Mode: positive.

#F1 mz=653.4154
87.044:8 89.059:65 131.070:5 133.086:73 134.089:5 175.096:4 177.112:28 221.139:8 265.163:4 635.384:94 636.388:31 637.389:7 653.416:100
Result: Fragments with one fitting formula: 89.059 C4H9O2+, 87.044 C4H7O2+. Observed at 3.0 min.

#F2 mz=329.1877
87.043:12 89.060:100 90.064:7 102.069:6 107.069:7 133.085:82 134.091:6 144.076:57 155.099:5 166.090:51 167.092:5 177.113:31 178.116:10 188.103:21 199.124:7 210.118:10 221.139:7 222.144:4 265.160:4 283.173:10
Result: Fragments with one fitting formula: 89.060 C4H9O2+. Observed at 3.0 min.

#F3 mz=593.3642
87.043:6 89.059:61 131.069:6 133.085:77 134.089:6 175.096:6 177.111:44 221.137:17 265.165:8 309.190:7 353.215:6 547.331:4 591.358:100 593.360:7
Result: Fragments with one fitting formula: 89.059 C4H9O2+, 87.043 C4H7O2+. Observed at 3.0 min.

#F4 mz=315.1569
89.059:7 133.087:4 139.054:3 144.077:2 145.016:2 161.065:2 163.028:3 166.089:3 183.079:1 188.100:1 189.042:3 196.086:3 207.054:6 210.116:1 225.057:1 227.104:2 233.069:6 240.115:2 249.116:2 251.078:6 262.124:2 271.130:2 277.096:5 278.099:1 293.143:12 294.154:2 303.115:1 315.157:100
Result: Ion formula probably C19H23O4+. A better scan would help confirm this. Observed at 2.9 min.

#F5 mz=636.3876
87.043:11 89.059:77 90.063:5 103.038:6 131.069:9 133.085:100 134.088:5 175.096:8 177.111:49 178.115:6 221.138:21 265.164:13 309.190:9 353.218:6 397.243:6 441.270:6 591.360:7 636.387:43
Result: Fragments with one fitting formula: 103.038 C4H7O3+, 89.059 C4H9O2+, 87.043 C4H7O2+. Observed at 3.0 min.

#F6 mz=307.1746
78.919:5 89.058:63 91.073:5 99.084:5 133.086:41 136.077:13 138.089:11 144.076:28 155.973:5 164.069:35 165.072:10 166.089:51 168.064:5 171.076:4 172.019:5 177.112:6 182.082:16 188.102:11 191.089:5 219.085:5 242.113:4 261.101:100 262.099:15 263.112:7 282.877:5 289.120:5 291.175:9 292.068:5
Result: Fragments with one fitting formula: 144.076 C5H10N3O2+, 133.086 C6H13O3+. Observed at 3.0 min.

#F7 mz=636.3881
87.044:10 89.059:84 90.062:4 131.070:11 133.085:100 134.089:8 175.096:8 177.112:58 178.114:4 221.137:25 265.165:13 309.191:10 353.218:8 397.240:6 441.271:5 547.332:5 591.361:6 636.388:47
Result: Fragments with one fitting formula: 89.059 C4H9O2+, 87.044 C4H7O2+. Observed at 3.0 min.

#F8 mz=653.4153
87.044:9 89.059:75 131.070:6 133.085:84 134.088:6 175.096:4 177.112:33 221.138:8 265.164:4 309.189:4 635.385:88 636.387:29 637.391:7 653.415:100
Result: Fragments with one fitting formula: 89.059 C4H9O2+, 87.044 C4H7O2+. Observed at 3.0 min.

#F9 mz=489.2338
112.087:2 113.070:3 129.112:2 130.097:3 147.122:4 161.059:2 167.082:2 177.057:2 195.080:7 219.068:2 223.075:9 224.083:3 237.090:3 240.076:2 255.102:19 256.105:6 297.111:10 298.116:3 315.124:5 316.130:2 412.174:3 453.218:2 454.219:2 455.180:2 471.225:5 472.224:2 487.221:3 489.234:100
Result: Formula candidates: C24H33N4O7+ (88% of fragment height). Fragments with one fitting formula: 113.070 C5H9N2O+. Observed at 2.9 min.

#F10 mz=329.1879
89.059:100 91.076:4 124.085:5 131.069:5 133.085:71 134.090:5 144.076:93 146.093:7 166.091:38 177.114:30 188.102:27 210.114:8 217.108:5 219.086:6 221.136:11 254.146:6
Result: Fragments with one fitting formula: 144.076 C5H10N3O2+, 89.059 C4H9O2+. Observed at 3.0 min.

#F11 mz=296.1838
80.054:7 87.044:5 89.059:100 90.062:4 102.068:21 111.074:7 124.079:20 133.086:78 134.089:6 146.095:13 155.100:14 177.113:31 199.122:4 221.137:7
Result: Formula candidates: C16H26NO4+ (49% of fragment height). Fragments with one fitting formula: 133.086 C6H13O3+, 89.059 C4H9O2+, 87.044 C4H7O2+. Observed at 3.0 min.

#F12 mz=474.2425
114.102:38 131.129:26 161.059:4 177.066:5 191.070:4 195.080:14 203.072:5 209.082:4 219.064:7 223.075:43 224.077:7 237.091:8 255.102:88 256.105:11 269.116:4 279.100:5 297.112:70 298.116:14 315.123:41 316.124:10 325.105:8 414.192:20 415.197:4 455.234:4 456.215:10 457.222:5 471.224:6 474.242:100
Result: Fragments with one fitting formula: 131.129 C5H15N4+, 114.102 C5H12N3+. Observed at 3.1 min.

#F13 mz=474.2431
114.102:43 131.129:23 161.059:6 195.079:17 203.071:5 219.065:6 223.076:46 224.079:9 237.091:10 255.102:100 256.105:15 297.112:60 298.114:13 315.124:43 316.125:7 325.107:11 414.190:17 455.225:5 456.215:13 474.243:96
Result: Fragments with one fitting formula: 131.129 C5H15N4+, 114.102 C5H12N3+. Observed at 3.0 min.

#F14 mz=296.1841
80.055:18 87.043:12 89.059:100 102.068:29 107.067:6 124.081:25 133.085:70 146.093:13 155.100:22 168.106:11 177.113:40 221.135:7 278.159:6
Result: Formula candidates: C16H26NO4+ (53% of fragment height). Fragments with one fitting formula: 89.059 C4H9O2+, 87.043 C4H7O2+. Observed at 2.9 min.

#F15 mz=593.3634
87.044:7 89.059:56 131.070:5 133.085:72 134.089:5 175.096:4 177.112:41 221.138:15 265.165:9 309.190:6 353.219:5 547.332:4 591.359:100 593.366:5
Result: Fragments with one fitting formula: 89.059 C4H9O2+, 87.044 C4H7O2+. Observed at 2.9 min.

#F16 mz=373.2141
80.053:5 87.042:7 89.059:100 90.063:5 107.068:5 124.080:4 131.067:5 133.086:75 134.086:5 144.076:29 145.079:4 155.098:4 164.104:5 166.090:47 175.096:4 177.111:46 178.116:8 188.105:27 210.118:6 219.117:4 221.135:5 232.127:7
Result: Likely magnesium adduct ion: MgC11H33N4O8+. Estimated probability 0.58. Observed at 3.1 min.

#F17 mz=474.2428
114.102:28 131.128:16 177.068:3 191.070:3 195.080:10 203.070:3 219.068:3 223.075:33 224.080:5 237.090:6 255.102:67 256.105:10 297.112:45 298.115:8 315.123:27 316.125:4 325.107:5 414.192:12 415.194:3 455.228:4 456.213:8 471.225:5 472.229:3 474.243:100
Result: Fragments with one fitting formula: 131.128 C5H15N4+, 114.102 C5H12N3+. Observed at 3.0 min.

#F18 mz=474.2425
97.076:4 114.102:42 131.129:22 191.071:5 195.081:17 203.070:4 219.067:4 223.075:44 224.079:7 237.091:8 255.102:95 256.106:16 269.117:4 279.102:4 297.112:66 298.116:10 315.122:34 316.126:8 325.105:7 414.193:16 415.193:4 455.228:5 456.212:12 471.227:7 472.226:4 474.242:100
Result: Fragments with one fitting formula: 131.129 C5H15N4+, 114.102 C5H12N3+. Observed at 3.0 min.

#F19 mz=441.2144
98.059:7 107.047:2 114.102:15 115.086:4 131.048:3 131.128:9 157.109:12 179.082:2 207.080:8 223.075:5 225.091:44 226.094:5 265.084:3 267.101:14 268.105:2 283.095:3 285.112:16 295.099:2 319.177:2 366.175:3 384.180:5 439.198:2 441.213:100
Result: Formula candidates: C23H29N4O5+ (97% of fragment height). Fragments with one fitting formula: 131.128 C5H15N4+, 115.086 C5H11N2O+, 114.102 C5H12N3+. Observed at 3.1 min.

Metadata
Source: Homo sapiens
Mass spectrometer: maXis impact HD
Study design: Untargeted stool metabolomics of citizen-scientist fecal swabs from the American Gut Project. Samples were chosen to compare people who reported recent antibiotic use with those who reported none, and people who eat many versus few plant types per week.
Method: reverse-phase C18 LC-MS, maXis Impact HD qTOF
Material: stool (fecal swab)
Extract: 90% ethanol-water
Dataset: American Gut Phase 1 - Metabolomics
